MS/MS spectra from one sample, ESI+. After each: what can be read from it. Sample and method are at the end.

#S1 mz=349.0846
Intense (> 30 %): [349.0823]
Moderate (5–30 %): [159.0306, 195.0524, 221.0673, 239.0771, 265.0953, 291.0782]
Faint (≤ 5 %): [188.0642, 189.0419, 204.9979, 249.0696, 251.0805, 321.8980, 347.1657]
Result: Tentative formulas, best first: C16H17N2O5S+ 0.31. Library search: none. tR 2.2 min.

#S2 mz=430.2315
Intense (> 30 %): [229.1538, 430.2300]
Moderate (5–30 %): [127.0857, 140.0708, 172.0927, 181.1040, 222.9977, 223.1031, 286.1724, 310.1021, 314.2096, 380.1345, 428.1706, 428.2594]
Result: Small ions: 140.0708 C7H10NO2+. No formula scored well. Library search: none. tR 2.2 min.

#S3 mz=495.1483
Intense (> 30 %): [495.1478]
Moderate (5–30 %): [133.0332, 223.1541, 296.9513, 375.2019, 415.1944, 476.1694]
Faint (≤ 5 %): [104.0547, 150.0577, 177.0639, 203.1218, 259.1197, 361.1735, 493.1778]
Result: Tentative composition C19H28KN4O9+. Another ion of the same compound would help confirm this. tR 2.3 min.

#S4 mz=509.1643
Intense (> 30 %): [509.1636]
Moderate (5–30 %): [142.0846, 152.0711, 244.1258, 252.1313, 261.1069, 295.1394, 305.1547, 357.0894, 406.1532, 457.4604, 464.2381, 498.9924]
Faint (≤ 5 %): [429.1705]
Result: Tentative composition C22H30NaO12+. This scan alone may not settle the call. tR 2.3 min.

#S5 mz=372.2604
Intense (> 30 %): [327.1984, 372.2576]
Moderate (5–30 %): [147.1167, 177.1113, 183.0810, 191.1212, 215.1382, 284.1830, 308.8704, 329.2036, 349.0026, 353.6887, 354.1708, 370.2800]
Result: Small ions: 147.1167 C11H15+. No formula scored well. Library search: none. tR 2.3 min.

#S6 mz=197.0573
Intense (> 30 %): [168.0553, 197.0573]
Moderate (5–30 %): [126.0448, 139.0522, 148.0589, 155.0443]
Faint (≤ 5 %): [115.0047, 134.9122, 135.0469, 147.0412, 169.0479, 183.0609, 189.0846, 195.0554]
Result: Tentative composition C11H10NaO2+. Another ion of the same compound would help confirm this. tR 2.4 min.

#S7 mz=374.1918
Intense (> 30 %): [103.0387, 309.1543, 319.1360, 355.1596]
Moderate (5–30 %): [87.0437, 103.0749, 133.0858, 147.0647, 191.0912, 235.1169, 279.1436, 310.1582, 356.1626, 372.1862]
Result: Small ions: 133.0858 C6H13O3+, 103.0387 C4H7O3+, 87.0437 C4H7O2+. No formula scored well. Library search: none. tR 2.4 min.

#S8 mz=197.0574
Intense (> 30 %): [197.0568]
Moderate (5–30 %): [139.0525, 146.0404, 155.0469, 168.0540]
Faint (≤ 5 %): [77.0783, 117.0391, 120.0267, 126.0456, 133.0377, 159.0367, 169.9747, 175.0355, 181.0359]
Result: Tentative composition C11H10NaO2+. Another ion of the same compound would help confirm this. tR 2.4 min.
Peak formulas, by exact mass: 126.0456 = C10H6+•; 155.0469 = C9H8NaO+ loss of C2H2O; 168.0540 = C10H9NaO+•; 197.0568 = C11H10NaO2+ precursor

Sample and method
Source: Homo sapiens
MS platform: maXis
Study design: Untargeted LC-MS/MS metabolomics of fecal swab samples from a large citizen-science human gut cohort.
Clinical group: unhealthy (not otherwise specified)
Material: feces
Extract: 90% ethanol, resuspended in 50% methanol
Study: AmericanGut3K dataset
Tags: Fecal
MassIVE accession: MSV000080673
